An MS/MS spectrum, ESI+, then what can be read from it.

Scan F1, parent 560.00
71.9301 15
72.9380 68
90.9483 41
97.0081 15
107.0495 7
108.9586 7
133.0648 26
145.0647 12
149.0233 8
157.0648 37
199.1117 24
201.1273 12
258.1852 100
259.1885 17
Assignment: Likely inorganic or metal-containing ion. A better scan would help confirm this. Estimated probability 0.78. RT 10.0 min.

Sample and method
MS platform: Q Exactive
Run type: standard
Project: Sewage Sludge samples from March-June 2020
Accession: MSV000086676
